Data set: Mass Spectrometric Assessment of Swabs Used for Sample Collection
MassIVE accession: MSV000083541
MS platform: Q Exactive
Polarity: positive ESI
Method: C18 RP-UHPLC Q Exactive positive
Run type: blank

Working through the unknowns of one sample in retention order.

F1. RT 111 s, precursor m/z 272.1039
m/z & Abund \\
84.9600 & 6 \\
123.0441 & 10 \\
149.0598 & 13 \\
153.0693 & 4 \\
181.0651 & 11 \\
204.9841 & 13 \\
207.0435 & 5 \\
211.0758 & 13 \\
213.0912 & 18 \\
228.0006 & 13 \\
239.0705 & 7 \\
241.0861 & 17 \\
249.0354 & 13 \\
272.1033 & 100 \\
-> Fragments with one fitting formula: 123.0441 C7H7O2+. Ranked ion formulas (unconfirmed): C12H19NO4P+ (score 0.20, explains 52%).

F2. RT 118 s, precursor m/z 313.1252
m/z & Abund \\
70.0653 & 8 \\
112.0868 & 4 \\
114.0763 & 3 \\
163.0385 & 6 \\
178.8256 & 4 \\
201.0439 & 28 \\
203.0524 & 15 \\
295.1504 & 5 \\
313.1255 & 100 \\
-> Fragments with one fitting formula: 112.0868 C5H10N3+, 70.0653 C4H8N+.

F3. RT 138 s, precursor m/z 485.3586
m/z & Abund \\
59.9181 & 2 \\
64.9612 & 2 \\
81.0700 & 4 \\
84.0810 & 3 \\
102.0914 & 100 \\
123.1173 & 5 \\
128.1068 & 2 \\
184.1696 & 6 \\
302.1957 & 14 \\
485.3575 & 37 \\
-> [M+H]+ of C26H48N2O6, probably CC1(C)CC(OC(=O)CCC(=O)OC2CC(C)(C)N(CCO)C(C)(C)C2)CC(C)(C)N1CCO.
Peak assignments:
- 81.0700 = C6H9+
- 102.0914 = C5H12NO+
- 123.1173 = C9H15+
- 184.1696 = C11H22NO+ (*C1CC(C)(C)N(CCO)C(C)(C)C1)
- 302.1957 = C15H28NO5+ (*OC(=O)CCC(=O)OC1CC(C)(C)N(CCO)C(C)(C)C1)
- 485.3575 = C26H49N2O6+ (precursor)
Chance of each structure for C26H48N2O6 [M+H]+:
- CC1(C)CC(OC(=O)CCC(=O)OC2CC(C)(C)N(CCO)C(C)(C)C2)CC(C)(C)N1CCO (0.72)
- CCON1C(C)(C)CC(OC(=O)CCC(=O)OC2CC(C)(C)N(OCC)C(C)(C)C2)CC1(C)C (0.04)
- none of these (0.24)

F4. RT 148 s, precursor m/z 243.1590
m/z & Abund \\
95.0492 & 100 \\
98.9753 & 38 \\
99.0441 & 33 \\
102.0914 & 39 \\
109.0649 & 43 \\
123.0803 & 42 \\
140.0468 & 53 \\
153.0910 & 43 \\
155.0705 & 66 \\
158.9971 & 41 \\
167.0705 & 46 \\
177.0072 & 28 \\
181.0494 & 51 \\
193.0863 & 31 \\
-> Tentative composition C13H23O4+.
Peak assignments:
- 95.0492 = C6H7O+
- 99.0441 = C5H7O2+
- 109.0649 = C7H9O+
- 123.0803 = C8H11O+
- 140.0468 = C7H8O3+•
- 153.0910 = C9H13O2+ loss of C4H10O2
- 155.0705 = C8H11O3+ loss of C5H12O

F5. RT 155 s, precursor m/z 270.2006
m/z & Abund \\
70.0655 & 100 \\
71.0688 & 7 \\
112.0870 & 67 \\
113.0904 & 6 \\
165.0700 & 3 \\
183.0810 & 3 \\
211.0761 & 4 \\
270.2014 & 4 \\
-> Fragments with one fitting formula: 112.0870 C5H10N3+, 70.0655 C4H8N+.

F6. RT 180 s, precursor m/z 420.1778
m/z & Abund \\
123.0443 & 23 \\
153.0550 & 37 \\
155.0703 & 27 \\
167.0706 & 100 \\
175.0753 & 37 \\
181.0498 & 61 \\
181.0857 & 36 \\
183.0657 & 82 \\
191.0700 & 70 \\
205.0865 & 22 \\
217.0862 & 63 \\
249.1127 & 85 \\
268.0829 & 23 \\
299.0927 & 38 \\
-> Fragments with one fitting formula: 167.0706 C9H11O3+, 155.0703 C8H11O3+, 153.0550 C8H9O3+, 123.0443 C7H7O2+. Ranked ion formulas (unconfirmed): C23H27NNaO5+ (score 0.19, explains 93%); C18H31NO8P+ (score 0.15, explains 96%); C19H31ClNO7+ (score 0.11, explains 96%).

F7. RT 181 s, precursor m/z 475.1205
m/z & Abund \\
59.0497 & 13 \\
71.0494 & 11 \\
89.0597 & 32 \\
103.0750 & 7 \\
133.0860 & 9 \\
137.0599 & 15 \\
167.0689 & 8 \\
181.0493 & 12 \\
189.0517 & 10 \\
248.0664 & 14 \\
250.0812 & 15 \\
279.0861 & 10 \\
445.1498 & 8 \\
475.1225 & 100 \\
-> Tentative composition C21H24NaO11+.
Peak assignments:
- 59.0497 = C3H7O+
- 71.0494 = C4H7O+
- 89.0597 = C4H9O2+
- 103.0750 = C5H11O2+
- 133.0860 = C6H13O3+
- 137.0599 = C8H9O2+
- 167.0689 = C7H12NaO3+
- 181.0493 = C9H9O4+
- 189.0517 = C9H10NaO3+
- 248.0664 = C11H13NaO5+•
- 250.0812 = C11H15NaO5+•
- 279.0861 = C14H15O6+
- 475.1225 = C21H24NaO11+ (precursor)
Chance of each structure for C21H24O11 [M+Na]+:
- Catechin 3-O-glucose, OCC1OC(OC2Cc3c(O)cc(O)cc3OC2c2ccc(O)c(O)c2)C(O)C(O)C1O (0.12)
- Catechin-4-ol 3-O-rhamnopyranoside, CC1OC(OC2C(O)c3c(O)cc(O)cc3OC2c2ccc(O)c(O)c2)C(O)C(O)C1O (0.03)
- none of these (0.85)

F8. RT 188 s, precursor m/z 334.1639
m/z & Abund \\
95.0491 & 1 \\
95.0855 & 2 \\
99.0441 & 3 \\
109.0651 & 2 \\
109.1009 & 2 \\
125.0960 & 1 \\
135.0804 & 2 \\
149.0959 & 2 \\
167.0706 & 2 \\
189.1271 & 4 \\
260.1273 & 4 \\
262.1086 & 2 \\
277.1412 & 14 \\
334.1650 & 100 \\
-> Fragments with one fitting formula: 149.0959 C10H13O+, 135.0804 C9H11O+, 125.0960 C8H13O+, 109.1009 C8H13+, 109.0651 C7H9O+, 99.0441 C5H7O2+, 95.0855 C7H11+, 95.0491 C6H7O+.

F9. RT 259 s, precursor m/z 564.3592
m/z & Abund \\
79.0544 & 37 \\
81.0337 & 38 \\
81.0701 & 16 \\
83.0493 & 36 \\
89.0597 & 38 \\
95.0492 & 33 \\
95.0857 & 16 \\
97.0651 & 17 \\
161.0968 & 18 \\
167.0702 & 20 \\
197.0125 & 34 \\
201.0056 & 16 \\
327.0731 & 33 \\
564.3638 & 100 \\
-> Fragments with one fitting formula: 97.0651 C6H9O+, 95.0857 C7H11+, 95.0492 C6H7O+, 89.0597 C4H9O2+, 83.0493 C5H7O+, 81.0701 C6H9+, 81.0337 C5H5O+, 79.0544 C6H7+.

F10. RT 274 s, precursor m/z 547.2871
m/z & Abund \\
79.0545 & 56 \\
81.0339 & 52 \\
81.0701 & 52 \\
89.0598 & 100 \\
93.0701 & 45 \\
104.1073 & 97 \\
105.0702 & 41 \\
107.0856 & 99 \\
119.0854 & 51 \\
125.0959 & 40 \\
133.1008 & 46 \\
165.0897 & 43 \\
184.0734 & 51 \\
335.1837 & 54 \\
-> Fragments with one fitting formula: 133.1008 C10H13+, 125.0959 C8H13O+, 119.0854 C9H11+, 107.0856 C8H11+, 105.0702 C8H9+, 104.1073 C5H14NO+, 93.0701 C7H9+, 89.0598 C4H9O2+, 81.0701 C6H9+, 81.0339 C5H5O+, 79.0545 C6H7+.

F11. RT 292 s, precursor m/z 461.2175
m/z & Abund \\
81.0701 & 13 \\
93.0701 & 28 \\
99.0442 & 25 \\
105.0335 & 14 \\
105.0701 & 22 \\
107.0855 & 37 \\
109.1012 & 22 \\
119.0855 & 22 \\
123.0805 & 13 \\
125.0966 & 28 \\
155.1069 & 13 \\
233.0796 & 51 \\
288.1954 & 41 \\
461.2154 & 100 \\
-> Ranked ion formulas (unconfirmed): C26H29N4O4+ (score 0.60, explains 100%). Top candidate: [M+H]+ of C26H28N4O4. Assuming C26H29N4O4+: fragment formulas: 155.1069 C9H15O2+, 125.0966 C8H13O+, 123.0805 C8H11O+, 119.0855 C9H11+, 109.1012 C8H13+, 107.0855 C8H11+, 105.0701 C8H9+, 105.0335 C7H5O+, 99.0442 C5H7O2+, 93.0701 C7H9+, 81.0701 C6H9+.

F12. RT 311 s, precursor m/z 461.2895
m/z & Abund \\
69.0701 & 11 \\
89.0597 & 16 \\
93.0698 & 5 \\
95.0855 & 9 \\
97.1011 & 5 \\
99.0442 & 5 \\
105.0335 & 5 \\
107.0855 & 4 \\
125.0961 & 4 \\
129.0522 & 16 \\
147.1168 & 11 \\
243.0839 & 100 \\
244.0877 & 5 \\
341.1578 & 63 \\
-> Fragments with one fitting formula: 147.1168 C11H15+, 95.0855 C7H11+, 89.0597 C4H9O2+, 69.0701 C5H9+.

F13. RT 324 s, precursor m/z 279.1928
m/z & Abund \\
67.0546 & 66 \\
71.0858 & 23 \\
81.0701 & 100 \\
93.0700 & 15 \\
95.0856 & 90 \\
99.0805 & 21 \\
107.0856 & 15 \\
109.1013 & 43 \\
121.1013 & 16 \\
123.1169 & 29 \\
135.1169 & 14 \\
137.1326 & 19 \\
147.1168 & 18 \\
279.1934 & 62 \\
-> Fragments with one fitting formula: 137.1326 C10H17+, 123.1169 C9H15+, 109.1013 C8H13+, 99.0805 C6H11O+, 95.0856 C7H11+, 81.0701 C6H9+, 71.0858 C5H11+, 67.0546 C5H7+. Ranked ion formulas (unconfirmed): C15H28NaO3+ (score 0.08, explains 93%).

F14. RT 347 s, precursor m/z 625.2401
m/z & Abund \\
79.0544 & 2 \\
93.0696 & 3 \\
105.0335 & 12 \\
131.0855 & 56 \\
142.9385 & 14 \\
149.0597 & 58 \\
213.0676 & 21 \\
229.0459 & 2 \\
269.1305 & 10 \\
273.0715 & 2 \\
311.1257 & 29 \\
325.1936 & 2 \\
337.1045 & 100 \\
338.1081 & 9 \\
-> Fragments with one fitting formula: 131.0855 C10H11+. Ranked ion formulas (unconfirmed): C32H42KO10+ (score 0.10, explains 91%).

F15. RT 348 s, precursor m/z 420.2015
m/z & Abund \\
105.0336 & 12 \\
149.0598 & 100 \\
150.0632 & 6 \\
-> [M+NH4]+ of C22H26O7, probably 2-[2-[2-(2-benzoyloxyethoxy)ethoxy]ethoxy]ethyl benzoate, O=C(OCCOCCOCCOCCOC(=O)c1ccccc1)c1ccccc1.
Peak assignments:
- 105.0336 = C7H5O+ benzoyl
- 149.0598 = C9H9O2+ (*CCOC(=O)c1ccccc1)
Chance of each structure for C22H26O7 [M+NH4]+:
- 2-[2-[2-(2-benzoyloxyethoxy)ethoxy]ethoxy]ethyl benzoate, O=C(OCCOCCOCCOCCOC(=O)c1ccccc1)c1ccccc1 (0.77)
- none of these (0.23)

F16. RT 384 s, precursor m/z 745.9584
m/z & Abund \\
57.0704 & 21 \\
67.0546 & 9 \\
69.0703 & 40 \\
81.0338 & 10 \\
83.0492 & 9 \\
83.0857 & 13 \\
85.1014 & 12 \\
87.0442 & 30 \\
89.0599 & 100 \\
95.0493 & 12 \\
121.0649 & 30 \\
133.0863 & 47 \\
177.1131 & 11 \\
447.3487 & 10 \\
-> Fragments with one fitting formula: 133.0863 C6H13O3+, 121.0649 C8H9O+, 95.0493 C6H7O+, 89.0599 C4H9O2+, 87.0442 C4H7O2+, 85.1014 C6H13+, 83.0857 C6H11+, 83.0492 C5H7O+, 81.0338 C5H5O+, 69.0703 C5H9+, 67.0546 C5H7+, 57.0704 C4H9+.

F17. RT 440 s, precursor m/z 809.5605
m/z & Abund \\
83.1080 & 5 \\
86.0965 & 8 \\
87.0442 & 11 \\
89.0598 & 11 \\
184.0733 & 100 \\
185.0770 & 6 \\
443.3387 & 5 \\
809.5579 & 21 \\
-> Fragments with one fitting formula: 89.0598 C4H9O2+, 87.0442 C4H7O2+, 86.0965 C5H12N+.

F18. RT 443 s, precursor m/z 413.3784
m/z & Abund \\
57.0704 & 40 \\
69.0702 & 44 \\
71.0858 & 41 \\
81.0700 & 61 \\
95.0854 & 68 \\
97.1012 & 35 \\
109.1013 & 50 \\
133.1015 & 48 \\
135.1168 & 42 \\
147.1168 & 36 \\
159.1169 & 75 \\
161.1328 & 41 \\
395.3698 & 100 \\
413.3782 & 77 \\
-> Composition C29H49O+; not identified further.
Peak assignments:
- 57.0704 = C4H9+
- 69.0702 = C5H9+
- 71.0858 = C5H11+
- 81.0700 = C6H9+
- 95.0854 = C7H11+
- 97.1012 = C7H13+
- 109.1013 = C8H13+
- 133.1015 = C10H13+
- 135.1168 = C10H15+
- 147.1168 = C11H15+
- 159.1169 = C12H15+
- 161.1328 = C12H17+
- 413.3782 = C29H49O+ (precursor)

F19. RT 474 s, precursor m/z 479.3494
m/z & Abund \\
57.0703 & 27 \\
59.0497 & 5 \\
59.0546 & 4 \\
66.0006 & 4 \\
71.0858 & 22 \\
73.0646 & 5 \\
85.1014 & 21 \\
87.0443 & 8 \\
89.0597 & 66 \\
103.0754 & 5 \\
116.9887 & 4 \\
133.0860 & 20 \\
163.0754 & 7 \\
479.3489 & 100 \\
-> [M+Na]+ of C30H48O3; a weak lead is Testosterone undecanoate, CCCCCCCCCCC(=O)OC1CCC2C3CCC4=CC(=O)CCC4(C)C3CCC12C or something close to it.
Peak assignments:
- 57.0703 = C4H9+
- 59.0497 = C3H7O+
- 71.0858 = C5H11+
- 73.0646 = C4H9O+
- 85.1014 = C6H13+
- 87.0443 = C4H7O2+
- 103.0754 = C5H11O2+
- 163.0754 = C10H11O2+
- 479.3489 = C30H48NaO3+ (precursor)
Chance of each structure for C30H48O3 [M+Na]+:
- Testosterone undecanoate, CCCCCCCCCCC(=O)OC1CCC2C3CCC4=CC(=O)CCC4(C)C3CCC12C (0.59)
- none of these (0.41)

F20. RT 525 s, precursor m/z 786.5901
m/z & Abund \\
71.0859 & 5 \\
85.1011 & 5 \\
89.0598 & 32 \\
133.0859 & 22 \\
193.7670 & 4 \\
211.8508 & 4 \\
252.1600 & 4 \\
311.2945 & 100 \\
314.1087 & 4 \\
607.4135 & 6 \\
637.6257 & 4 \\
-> [M+NH4]+ of C40H80O13; a weak lead is CCCCCCCCCCCCCCCCCC(=O)OCCOCCOCCOCCOCCOCCOCCOCCOCCOCCOCCO or something close to it.
Peak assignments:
- 71.0859 = C5H11+
- 85.1011 = C6H13+
- 89.0598 = C4H9O2+
- 133.0859 = C6H13O3+
- 311.2945 = C20H39O2+
- 314.1087 = C10H20NO10+
Chance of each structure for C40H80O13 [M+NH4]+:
- CCCCCCCCCCCCCCCCCC(=O)OCCOCCOCCOCCOCCOCCOCCOCCOCCOCCOCCO (0.65)
- none of these (0.35)
